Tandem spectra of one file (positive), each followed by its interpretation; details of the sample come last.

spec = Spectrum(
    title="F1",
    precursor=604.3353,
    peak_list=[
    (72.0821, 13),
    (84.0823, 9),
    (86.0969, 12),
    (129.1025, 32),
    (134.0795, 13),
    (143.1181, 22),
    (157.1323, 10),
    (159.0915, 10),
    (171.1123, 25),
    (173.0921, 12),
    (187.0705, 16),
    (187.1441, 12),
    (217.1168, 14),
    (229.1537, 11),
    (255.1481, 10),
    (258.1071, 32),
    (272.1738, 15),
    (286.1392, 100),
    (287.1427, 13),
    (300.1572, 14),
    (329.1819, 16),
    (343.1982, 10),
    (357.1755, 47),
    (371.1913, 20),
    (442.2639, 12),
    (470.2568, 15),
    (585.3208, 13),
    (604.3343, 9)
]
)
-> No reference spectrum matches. No formula scored well. By mass alone: 173.0921 C7H13N2O3+, 159.0915 C10H11N2+, 143.1181 C7H15N2O+, 129.1025 C6H13N2O+, 86.0969 C5H12N+. Elutes at 213 s.

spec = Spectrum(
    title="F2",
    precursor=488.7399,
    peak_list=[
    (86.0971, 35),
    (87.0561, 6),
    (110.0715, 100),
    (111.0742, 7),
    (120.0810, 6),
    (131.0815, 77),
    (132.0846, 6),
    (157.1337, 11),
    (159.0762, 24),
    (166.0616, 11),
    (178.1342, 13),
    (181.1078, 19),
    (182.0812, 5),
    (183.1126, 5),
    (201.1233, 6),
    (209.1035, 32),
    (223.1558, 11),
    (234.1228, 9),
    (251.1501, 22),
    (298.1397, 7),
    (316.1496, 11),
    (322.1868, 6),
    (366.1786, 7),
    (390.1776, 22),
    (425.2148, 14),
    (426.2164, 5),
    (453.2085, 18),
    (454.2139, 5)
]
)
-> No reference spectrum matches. No formula scored well. By mass alone: 159.0762 C6H11N2O3+, 157.1337 C8H17N2O+, 131.0815 C5H11N2O2+, 120.0810 C8H10N+, 110.0715 C5H8N3+, 87.0561 C3H7N2O+, 86.0971 C5H12N+. Elutes at 223 s.

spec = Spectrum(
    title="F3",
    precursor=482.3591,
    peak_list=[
    (86.0973, 32, "C5H12N+"),
    (104.1079, 80, "C5H14NO+"),
    (124.9994, 53, "C2H6O4P+"),
    (165.0904, 13, "C10H13O2+"),
    (166.0646, 15),
    (166.0952, 5),
    (181.0263, 30, "C5H10O5P+"),
    (184.0740, 100, "C5H15NO4P+"),
    (185.0791, 8),
    (205.1203, 9),
    (240.1009, 38, "C8H19NO5P+"),
    (480.3464, 83),
    (482.3618, 16, "C24H53NO6P+ (precursor)")
]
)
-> Likely the lipid LPC O-16:0 (C24H52NO6P, [M+H]+). Confidence 0.73. Elutes at 421 s.

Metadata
Species: Acinonyx jubatus
Mass spectrometer: maXis
Preparation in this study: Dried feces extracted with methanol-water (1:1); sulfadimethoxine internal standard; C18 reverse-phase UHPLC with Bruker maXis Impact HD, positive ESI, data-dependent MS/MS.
Method: C18 positive ESI maXis
Material: feces
Health: healthy
Data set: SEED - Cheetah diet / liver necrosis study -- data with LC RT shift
